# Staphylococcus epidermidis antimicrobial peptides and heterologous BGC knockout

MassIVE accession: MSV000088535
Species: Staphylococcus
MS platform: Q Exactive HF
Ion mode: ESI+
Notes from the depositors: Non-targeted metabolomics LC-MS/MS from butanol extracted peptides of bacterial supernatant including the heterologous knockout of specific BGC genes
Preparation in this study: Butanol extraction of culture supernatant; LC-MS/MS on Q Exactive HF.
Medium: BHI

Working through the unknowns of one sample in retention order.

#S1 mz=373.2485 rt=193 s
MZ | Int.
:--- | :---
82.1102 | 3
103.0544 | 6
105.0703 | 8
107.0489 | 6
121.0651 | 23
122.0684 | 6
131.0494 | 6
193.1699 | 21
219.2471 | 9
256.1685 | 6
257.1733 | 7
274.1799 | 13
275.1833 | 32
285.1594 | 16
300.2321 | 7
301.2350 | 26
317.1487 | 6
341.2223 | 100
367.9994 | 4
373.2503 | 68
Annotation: Ion C22H33N2O3+, likely [M+H]+ of C22H32N2O3; structure open. This scan alone may not settle the call. Estimated probability 0.73.

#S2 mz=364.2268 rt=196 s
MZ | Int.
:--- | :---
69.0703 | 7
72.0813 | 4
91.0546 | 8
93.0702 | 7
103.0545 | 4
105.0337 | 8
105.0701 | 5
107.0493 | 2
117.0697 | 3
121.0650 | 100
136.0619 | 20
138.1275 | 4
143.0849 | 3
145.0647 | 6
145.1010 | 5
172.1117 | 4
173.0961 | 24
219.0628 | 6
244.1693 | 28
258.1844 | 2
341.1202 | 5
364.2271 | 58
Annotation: Assigned ions: 244.1693 C16H22NO+, 173.0961 C12H13O+, 121.0650 C8H9O+, 91.0546 C7H7+. Ion C24H30NO2+, likely [M+H]+ of C24H29NO2; structure open. Estimated probability 0.81.
Ranked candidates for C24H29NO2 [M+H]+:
  Oc1ccc(CCN2CCC34CCCCC3C2Cc2ccc(O)cc24)cc1 13%
  none of these 87%

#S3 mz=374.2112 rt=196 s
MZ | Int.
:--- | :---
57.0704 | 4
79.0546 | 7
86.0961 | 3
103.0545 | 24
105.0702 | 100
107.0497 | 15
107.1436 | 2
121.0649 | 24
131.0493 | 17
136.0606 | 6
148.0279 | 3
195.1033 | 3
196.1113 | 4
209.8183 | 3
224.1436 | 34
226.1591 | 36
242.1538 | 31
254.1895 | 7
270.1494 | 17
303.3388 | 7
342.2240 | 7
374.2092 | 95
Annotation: Tentative formulas, best first: C25H28NO2+ (score 0.79, explains 66%). Assuming C25H28NO2+: main product ions: 242.1538 C16H20NO+, 226.1591 C16H20N+, 224.1436 C16H18N+, 121.0649 C8H9O+, 105.0702 C8H9+, 103.0545 C8H7+.

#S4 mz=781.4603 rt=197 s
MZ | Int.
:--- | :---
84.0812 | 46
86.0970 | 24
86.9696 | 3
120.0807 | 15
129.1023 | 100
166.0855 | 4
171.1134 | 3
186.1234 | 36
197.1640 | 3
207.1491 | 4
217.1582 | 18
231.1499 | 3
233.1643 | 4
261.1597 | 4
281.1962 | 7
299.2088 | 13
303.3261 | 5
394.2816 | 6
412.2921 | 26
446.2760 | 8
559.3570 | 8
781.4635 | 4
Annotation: Low-mass fragments fit 129.1023 C6H13N2O+, 120.0807 C8H10N+, 86.0970 C5H12N+, 84.0812 C5H10N+.

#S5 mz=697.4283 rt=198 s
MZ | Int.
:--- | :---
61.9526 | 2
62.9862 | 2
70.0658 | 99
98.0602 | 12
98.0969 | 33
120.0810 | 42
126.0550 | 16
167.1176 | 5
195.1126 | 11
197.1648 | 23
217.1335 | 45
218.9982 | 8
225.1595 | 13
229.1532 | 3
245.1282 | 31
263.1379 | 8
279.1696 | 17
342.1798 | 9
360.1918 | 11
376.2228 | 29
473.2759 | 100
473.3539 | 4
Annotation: Low-mass fragments fit 126.0550 C6H8NO2+, 120.0810 C8H10N+, 98.0969 C6H12N+, 98.0602 C5H8NO+, 70.0658 C4H8N+.

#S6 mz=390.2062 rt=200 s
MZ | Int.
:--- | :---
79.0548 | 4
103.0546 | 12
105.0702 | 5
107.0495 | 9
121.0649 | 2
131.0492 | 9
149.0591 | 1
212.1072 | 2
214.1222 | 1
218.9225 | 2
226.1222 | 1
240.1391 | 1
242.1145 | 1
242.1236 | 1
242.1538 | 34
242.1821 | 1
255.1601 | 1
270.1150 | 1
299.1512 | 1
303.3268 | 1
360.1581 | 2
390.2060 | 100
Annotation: Main product ions: 242.1538 C16H20NO+, 103.0546 C8H7+. Best ion formula, uncertain: C25H28NO3+. Estimated probability 0.75.

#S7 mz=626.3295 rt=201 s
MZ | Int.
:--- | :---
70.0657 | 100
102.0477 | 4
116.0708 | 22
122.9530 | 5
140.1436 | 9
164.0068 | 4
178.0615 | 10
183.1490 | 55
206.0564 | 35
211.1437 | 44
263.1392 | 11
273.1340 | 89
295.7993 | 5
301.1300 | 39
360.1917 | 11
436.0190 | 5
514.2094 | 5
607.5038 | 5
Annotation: Fragment formulas: 273.1340 C13H21O6+, 183.1490 C10H19N2O+, 70.0657 C4H8N+. Ion C31H44N7O7+, likely [M+H]+ of C31H43N7O7; structure open. Estimated probability 0.81.

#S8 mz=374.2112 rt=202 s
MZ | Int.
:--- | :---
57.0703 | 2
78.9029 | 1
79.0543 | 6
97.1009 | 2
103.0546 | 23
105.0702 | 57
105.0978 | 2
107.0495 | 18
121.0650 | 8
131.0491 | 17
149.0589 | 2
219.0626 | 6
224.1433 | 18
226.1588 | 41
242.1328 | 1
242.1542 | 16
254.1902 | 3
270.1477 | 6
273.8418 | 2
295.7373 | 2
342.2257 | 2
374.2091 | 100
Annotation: Low-mass fragments fit 131.0491 C9H7O+, 121.0650 C8H9O+, 107.0495 C7H7O+, 105.0702 C8H9+, 103.0546 C8H7+.

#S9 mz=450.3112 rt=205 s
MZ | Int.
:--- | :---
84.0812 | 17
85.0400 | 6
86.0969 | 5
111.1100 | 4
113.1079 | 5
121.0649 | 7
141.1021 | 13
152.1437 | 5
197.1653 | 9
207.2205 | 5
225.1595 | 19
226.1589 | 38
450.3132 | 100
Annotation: Low-mass fragments fit 121.0649 C8H9O+, 113.1079 C6H13N2+, 86.0969 C5H12N+, 85.0400 C3H5N2O+, 84.0812 C5H10N+.

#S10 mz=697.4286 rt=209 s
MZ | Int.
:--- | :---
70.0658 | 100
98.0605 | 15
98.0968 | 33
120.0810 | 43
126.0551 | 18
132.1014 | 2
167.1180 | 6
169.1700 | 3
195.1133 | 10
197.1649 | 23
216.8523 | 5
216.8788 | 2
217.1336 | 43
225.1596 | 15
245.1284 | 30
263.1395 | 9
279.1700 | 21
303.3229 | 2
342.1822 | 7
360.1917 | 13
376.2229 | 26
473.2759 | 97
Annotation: Low-mass fragments fit 126.0551 C6H8NO2+, 120.0810 C8H10N+, 98.0968 C6H12N+, 98.0605 C5H8NO+, 70.0658 C4H8N+.

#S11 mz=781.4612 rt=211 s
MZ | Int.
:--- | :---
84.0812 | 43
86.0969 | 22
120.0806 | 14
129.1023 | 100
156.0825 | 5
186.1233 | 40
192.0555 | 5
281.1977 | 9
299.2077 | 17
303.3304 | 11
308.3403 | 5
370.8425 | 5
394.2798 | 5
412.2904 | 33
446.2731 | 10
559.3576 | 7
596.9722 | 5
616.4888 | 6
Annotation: Low-mass fragments fit 129.1023 C6H13N2O+, 120.0806 C8H10N+, 86.0969 C5H12N+, 84.0812 C5H10N+.

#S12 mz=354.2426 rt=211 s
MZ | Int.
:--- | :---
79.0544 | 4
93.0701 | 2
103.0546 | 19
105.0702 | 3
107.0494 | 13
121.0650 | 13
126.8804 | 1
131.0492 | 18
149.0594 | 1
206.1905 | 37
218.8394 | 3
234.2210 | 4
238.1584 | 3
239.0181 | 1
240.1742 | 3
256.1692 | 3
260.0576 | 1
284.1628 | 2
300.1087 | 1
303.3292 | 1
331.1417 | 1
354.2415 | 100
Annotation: Tentative formulas, best first: C23H32NO2+ (score 0.76, explains 62%). If right, neutral C23H31NO2, [M+H]+. Assuming C23H32NO2+: peaks explained: 206.1905 C14H24N+, 131.0492 C9H7O+, 121.0650 C8H9O+, 107.0494 C7H7O+, 103.0546 C8H7+, 79.0544 C6H7+.

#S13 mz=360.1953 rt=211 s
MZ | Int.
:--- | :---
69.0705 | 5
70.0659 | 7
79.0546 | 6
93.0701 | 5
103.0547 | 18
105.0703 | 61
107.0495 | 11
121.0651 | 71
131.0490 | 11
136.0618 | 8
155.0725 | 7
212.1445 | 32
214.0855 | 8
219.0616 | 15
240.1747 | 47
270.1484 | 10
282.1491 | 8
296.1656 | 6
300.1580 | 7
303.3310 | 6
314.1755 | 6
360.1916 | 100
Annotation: Tentative formulas, best first: C24H26NO2+ (score 0.56, explains 62%). Assuming C24H26NO2+: fragment formulas: 121.0651 C8H9O+, 105.0703 C8H9+. Neutral losses: C6H6 to 282.1491.

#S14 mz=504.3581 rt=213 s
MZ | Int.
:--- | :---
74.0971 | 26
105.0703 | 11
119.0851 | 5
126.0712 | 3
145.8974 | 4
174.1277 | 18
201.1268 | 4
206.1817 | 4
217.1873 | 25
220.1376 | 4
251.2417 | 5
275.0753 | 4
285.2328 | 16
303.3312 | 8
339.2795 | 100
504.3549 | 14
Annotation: Tentative formulas, best first: C32H46N3O2+ (score 0.10, explains 47%). Low-mass fragments fit 174.1277 C12H16N+, 105.0703 C8H9+.

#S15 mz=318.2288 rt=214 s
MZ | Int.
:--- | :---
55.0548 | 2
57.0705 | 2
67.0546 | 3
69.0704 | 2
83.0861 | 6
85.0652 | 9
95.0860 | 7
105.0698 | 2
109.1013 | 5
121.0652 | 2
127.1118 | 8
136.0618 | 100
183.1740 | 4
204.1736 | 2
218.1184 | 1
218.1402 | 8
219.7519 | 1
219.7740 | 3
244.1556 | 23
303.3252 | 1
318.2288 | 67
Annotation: Tentative formulas, best first: C17H28N5O+ (score 0.35, explains 76%). Low-mass fragments fit 136.0618 C5H6N5+, 127.1118 C8H15O+, 95.0860 C7H11+, 85.0652 C5H9O+, 83.0861 C6H11+.
